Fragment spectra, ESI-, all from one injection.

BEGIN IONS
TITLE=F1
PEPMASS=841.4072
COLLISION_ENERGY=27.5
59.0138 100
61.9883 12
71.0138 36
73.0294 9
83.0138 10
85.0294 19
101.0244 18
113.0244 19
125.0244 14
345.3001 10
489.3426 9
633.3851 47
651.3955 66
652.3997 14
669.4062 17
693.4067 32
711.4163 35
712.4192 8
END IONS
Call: Ion formula probably C38H65O20-.
Peak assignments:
59.0138 C2H3O2-
71.0138 C3H3O2-
73.0294 C3H5O2-
83.0138 C4H3O2-
85.0294 C4H5O2-
101.0244 C4H5O3-
113.0244 C5H5O3-
125.0244 C6H5O3-
633.3851 C32H57O12-
651.3955 C32H59O13- (loss of C6H6O7)
669.4062 C32H61O14- (loss of C6H4O6)
693.4067 C34H61O14- (loss of C4H4O6)

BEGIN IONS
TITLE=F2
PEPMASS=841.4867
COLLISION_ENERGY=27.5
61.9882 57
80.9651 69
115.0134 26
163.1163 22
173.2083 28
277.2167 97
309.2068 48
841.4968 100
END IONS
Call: Ion formula probably C44H74O13P-.

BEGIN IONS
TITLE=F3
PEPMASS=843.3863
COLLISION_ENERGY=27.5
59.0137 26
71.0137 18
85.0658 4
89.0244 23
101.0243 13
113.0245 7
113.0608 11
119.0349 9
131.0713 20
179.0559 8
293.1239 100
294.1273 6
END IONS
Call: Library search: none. No formula scored well. Fragments with one fitting formula: 131.0713 C6H11O3-, 113.0608 C6H9O2-, 113.0245 C5H5O3-, 101.0243 C4H5O3-, 89.0244 C3H5O3-, 71.0137 C3H3O2-, 59.0137 C2H3O2-. Commonly read as 89.0244 (lactate), though other structures fit.

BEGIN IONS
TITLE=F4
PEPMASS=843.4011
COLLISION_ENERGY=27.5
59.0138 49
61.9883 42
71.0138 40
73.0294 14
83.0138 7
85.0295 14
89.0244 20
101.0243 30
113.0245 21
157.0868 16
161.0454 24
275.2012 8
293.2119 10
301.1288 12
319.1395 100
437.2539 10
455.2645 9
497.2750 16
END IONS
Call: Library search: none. No formula scored well. Fragments with one fitting formula: 113.0245 C5H5O3-, 101.0243 C4H5O3-, 89.0244 C3H5O3-, 85.0295 C4H5O2-, 83.0138 C4H3O2-, 73.0294 C3H5O2-, 71.0138 C3H3O2-, 59.0138 C2H3O2-. Commonly read as 113.0245 (hexuronic acid or hexose fragment), 89.0244 (lactate), though other structures fit.

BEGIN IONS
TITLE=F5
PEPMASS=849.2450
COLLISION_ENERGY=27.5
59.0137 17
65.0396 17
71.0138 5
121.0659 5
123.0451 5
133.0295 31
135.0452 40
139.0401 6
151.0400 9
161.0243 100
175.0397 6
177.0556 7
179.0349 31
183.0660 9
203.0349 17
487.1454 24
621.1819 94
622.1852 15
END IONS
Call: Ion formula probably C39H45O21-.
Peak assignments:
59.0137 C2H3O2-
65.0396 C5H5-
71.0138 C3H3O2-
121.0659 C8H9O-
123.0451 C7H7O2-
133.0295 C8H5O2-
135.0452 C8H7O2-
139.0401 C7H7O3-
151.0400 C8H7O3-
161.0243 C9H5O3-
175.0397 C10H7O3-
177.0556 C10H9O3-
179.0349 C9H7O4-
183.0660 C9H11O4-
203.0349 C11H7O4-
487.1454 C21H27O13-
621.1819 C29H33O15-

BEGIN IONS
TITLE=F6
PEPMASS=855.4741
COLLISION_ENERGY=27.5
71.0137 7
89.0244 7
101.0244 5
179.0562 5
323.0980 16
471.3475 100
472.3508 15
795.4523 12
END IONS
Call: Composition C44H71O16-; not identified further.

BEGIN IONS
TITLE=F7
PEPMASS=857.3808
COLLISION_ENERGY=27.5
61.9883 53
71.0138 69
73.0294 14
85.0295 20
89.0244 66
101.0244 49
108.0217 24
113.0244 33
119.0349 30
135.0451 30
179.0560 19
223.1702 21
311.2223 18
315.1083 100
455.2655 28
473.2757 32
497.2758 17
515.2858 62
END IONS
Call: Ion formula probably C41H61O19-. Likely class: Steroids and steroid derivatives.
Peak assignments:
71.0138 C3H3O2-
73.0294 C3H5O2-
85.0295 C4H5O2-
89.0244 C3H5O3-
101.0244 C4H5O3-
108.0217 C6H4O2-•
113.0244 C5H5O3-
119.0349 C4H7O4-
135.0451 C8H7O2-
179.0560 C6H11O6-
223.1702 C14H23O2-
315.1083 C14H19O8-
455.2655 C24H39O8-
473.2757 C24H41O9-
497.2758 C26H41O9-
515.2858 C26H43O10-

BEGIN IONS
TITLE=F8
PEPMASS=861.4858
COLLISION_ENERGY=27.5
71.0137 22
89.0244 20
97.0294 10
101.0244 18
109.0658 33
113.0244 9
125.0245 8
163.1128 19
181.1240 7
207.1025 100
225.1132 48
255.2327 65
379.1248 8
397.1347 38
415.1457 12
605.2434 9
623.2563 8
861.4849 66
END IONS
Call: Ion C43H73O17-, likely [M-H]- of C43H74O17; structure open.
Peak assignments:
71.0137 C3H3O2-
89.0244 C3H5O3-
97.0294 C5H5O2-
101.0244 C4H5O3-
109.0658 C7H9O-
113.0244 C5H5O3-
125.0245 C6H5O3-
163.1128 C11H15O-
181.1240 C11H17O2-
207.1025 C12H15O3-
225.1132 C12H17O4-
255.2327 C16H31O2-
379.1248 C15H23O11-
415.1457 C15H27O13-
623.2563 C27H43O16-
861.4849 C43H73O17- precursor

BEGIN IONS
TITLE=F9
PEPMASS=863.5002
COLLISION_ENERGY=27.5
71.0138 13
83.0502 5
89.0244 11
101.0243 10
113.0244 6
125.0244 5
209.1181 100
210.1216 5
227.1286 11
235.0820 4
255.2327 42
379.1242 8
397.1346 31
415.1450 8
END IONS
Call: Ion formula probably C43H75O17-.
Peak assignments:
71.0138 C3H3O2-
83.0502 C5H7O-
89.0244 C3H5O3-
101.0243 C4H5O3-
113.0244 C5H5O3-
125.0244 C6H5O3-
209.1181 C12H17O3-
227.1286 C12H19O4-
235.0820 C9H15O7-
255.2327 C16H31O2-
379.1242 C15H23O11-

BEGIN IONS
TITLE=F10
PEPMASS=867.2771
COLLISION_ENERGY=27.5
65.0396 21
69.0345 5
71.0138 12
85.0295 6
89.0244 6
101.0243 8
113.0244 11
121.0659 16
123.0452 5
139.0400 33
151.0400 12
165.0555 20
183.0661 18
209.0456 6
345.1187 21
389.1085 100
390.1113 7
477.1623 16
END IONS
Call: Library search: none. No formula scored well. Fragments with one fitting formula: 151.0400 C8H7O3-, 139.0400 C7H7O3-, 121.0659 C8H9O-, 113.0244 C5H5O3-, 101.0243 C4H5O3-, 89.0244 C3H5O3-, 85.0295 C4H5O2-, 71.0138 C3H3O2-, 69.0345 C4H5O-, 65.0396 C5H5-.

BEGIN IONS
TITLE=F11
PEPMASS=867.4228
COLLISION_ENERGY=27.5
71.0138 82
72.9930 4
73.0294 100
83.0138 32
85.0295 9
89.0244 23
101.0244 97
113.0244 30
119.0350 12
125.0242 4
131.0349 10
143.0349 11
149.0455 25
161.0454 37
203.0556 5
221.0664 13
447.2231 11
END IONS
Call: Ion formula probably C40H67O20-.
Peak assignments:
71.0138 C3H3O2-
72.9930 C2HO3-
73.0294 C3H5O2-
83.0138 C4H3O2-
85.0295 C4H5O2-
89.0244 C3H5O3-
101.0244 C4H5O3-
113.0244 C5H5O3-
119.0350 C4H7O4-
125.0242 C6H5O3-
131.0349 C5H7O4-
143.0349 C6H7O4-
149.0455 C5H9O5-
161.0454 C6H9O5-
221.0664 C8H13O7-

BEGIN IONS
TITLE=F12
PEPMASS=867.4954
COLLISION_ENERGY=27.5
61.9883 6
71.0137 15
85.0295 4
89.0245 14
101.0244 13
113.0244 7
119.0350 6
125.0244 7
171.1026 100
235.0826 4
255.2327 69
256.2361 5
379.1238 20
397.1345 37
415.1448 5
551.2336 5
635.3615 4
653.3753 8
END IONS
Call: Ion formula probably C42H75O18-.
Peak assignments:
71.0137 C3H3O2-
85.0295 C4H5O2-
89.0245 C3H5O3-
101.0244 C4H5O3-
113.0244 C5H5O3-
119.0350 C4H7O4-
125.0244 C6H5O3-
171.1026 C9H15O3-
235.0826 C9H15O7-
255.2327 C16H31O2-
653.3753 C31H57O14-

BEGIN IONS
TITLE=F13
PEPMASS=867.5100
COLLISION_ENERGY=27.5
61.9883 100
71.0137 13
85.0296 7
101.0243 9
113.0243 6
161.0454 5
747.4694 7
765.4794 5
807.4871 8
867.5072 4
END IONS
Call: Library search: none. No formula scored well. Fragments with one fitting formula: 113.0243 C5H5O3-, 101.0243 C4H5O3-, 85.0296 C4H5O2-, 71.0137 C3H3O2-.

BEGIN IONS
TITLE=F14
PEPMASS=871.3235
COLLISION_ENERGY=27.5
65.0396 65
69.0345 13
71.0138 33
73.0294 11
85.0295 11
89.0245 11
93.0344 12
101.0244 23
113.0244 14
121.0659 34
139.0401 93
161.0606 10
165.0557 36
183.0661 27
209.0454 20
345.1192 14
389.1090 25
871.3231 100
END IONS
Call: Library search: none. No formula scored well. Fragments with one fitting formula: 139.0401 C7H7O3-, 121.0659 C8H9O-, 113.0244 C5H5O3-, 101.0244 C4H5O3-, 93.0344 C6H5O-, 89.0245 C3H5O3-, 85.0295 C4H5O2-, 73.0294 C3H5O2-, 71.0138 C3H3O2-, 69.0345 C4H5O-, 65.0396 C5H5-. Commonly read as 113.0244 (hexuronic acid or hexose fragment), though other structures fit.

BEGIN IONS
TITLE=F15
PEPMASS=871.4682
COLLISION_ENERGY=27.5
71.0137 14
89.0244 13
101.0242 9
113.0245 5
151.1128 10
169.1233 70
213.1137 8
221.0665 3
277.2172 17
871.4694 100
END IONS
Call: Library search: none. No formula scored well. Fragments with one fitting formula: 151.1128 C10H15O-, 113.0245 C5H5O3-, 101.0242 C4H5O3-, 89.0244 C3H5O3-, 71.0137 C3H3O2-. Commonly read as 89.0244 (lactate), though other structures fit.

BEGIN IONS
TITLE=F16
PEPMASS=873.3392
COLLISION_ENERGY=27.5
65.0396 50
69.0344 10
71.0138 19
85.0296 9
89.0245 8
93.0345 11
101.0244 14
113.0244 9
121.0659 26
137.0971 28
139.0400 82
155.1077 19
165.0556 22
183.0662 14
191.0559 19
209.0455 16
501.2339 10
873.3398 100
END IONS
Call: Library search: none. No formula scored well. Fragments with one fitting formula: 155.1077 C9H15O2-, 139.0400 C7H7O3-, 137.0971 C9H13O-, 121.0659 C8H9O-, 113.0244 C5H5O3-, 101.0244 C4H5O3-, 93.0345 C6H5O-, 89.0245 C3H5O3-, 85.0296 C4H5O2-, 71.0138 C3H3O2-, 69.0344 C4H5O-, 65.0396 C5H5-.

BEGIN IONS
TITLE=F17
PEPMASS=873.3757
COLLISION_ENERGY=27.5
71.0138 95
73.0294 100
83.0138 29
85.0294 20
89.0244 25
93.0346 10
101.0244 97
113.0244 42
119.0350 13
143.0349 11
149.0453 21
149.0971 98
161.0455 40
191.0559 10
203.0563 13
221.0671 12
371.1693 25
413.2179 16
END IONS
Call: Ion formula probably C41H61O20-.
Peak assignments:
71.0138 C3H3O2-
73.0294 C3H5O2-
83.0138 C4H3O2-
85.0294 C4H5O2-
89.0244 C3H5O3-
93.0346 C6H5O-
101.0244 C4H5O3-
113.0244 C5H5O3-
119.0350 C4H7O4-
143.0349 C6H7O4-
149.0453 C5H9O5-
149.0971 C10H13O-
161.0455 C6H9O5-
191.0559 C7H11O6-
203.0563 C8H11O6-
221.0671 C8H13O7-
413.2179 C21H33O8-

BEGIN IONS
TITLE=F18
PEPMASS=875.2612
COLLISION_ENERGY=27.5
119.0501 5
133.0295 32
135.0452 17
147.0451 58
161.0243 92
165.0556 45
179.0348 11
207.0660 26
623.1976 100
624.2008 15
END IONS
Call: Ion formula probably C41H47O21-.
Peak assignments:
119.0501 C8H7O-
133.0295 C8H5O2-
135.0452 C8H7O2-
147.0451 C9H7O2-
161.0243 C9H5O3-
165.0556 C9H9O3-
179.0348 C9H7O4-
207.0660 C11H11O4-
623.1976 C29H35O15-

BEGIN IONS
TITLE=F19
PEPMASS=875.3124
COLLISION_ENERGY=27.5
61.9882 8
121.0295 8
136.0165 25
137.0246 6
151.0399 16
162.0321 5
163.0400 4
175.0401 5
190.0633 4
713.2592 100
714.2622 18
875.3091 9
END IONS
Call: Ion C46H51O17-, likely [M-H]- of C46H52O17; structure open.

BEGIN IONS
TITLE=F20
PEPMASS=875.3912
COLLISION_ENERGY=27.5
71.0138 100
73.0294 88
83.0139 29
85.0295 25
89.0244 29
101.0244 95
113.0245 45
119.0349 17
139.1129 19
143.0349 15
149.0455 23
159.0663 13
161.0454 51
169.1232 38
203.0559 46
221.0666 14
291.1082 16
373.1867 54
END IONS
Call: Ion formula probably C41H63O20-.
Peak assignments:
71.0138 C3H3O2-
73.0294 C3H5O2-
83.0139 C4H3O2-
85.0295 C4H5O2-
89.0244 C3H5O3-
101.0244 C4H5O3-
113.0245 C5H5O3-
119.0349 C4H7O4-
139.1129 C9H15O-
143.0349 C6H7O4-
149.0455 C5H9O5-
159.0663 C7H11O4-
161.0454 C6H9O5-
169.1232 C10H17O2-
203.0559 C8H11O6-
221.0666 C8H13O7-
373.1867 C18H29O8-

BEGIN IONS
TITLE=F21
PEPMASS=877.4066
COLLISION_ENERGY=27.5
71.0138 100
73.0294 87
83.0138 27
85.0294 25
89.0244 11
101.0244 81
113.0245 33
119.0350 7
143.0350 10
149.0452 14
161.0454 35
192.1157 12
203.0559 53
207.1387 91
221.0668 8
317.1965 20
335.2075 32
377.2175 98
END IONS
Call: Ion formula probably C41H65O20-.
Peak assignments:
71.0138 C3H3O2-
73.0294 C3H5O2-
83.0138 C4H3O2-
85.0294 C4H5O2-
89.0244 C3H5O3-
101.0244 C4H5O3-
113.0245 C5H5O3-
119.0350 C4H7O4-
143.0350 C6H7O4-
149.0452 C5H9O5-
161.0454 C6H9O5-
192.1157 C12H16O2-•
203.0559 C8H11O6-
207.1387 C13H19O2-
221.0668 C8H13O7-
335.2075 C16H31O7-

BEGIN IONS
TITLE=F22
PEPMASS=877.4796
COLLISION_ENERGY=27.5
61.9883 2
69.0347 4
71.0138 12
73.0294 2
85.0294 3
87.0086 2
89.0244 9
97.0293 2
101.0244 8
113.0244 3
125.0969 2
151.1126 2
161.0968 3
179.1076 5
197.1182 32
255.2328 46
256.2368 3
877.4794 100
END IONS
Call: Ion formula probably C43H73O18-.
Peak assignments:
69.0347 C4H5O-
71.0138 C3H3O2-
73.0294 C3H5O2-
85.0294 C4H5O2-
87.0086 C3H3O3-
89.0244 C3H5O3-
97.0293 C5H5O2-
101.0244 C4H5O3-
113.0244 C5H5O3-
125.0969 C8H13O-
151.1126 C10H15O-
161.0968 C11H13O-
179.1076 C11H15O2-
197.1182 C11H17O3-
255.2328 C16H31O2-
877.4794 C43H73O18- precursor

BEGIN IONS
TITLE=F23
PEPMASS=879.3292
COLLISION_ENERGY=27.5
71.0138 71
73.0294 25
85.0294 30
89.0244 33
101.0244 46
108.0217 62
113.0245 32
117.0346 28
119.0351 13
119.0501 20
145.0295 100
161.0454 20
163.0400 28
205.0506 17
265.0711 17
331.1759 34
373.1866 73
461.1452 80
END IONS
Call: Ion formula probably C42H55O20-.
Peak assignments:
71.0138 C3H3O2-
73.0294 C3H5O2-
85.0294 C4H5O2-
89.0244 C3H5O3-
101.0244 C4H5O3-
108.0217 C6H4O2-•
113.0245 C5H5O3-
117.0346 C8H5O-
119.0351 C4H7O4-
119.0501 C8H7O-
145.0295 C9H5O2-
161.0454 C6H9O5-
163.0400 C9H7O3-
205.0506 C11H9O4-
331.1759 C16H27O7-
373.1866 C18H29O8-
461.1452 C23H25O10-

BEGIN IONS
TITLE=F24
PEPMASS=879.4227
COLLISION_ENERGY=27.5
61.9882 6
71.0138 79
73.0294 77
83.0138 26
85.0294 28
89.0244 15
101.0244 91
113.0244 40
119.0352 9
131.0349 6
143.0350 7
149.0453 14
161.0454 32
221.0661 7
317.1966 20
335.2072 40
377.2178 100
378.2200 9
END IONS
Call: Ion formula probably C41H67O20-.
Peak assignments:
71.0138 C3H3O2-
73.0294 C3H5O2-
83.0138 C4H3O2-
85.0294 C4H5O2-
89.0244 C3H5O3-
101.0244 C4H5O3-
113.0244 C5H5O3-
119.0352 C4H7O4-
131.0349 C5H7O4-
143.0350 C6H7O4-
149.0453 C5H9O5-
161.0454 C6H9O5-
335.2072 C16H31O7-
377.2178 C18H33O8-

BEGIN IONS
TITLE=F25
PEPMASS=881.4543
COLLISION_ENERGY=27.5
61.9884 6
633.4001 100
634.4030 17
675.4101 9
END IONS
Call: Ion C45H69O17-, likely [M-H]- of C45H70O17; structure open.

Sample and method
Organism listed for the study: Forsythia viridissima
Acquired on: Q Exactive
Dataset: Reference metabolome of Forsythia viridissima, several tissues, redundant spectra removed
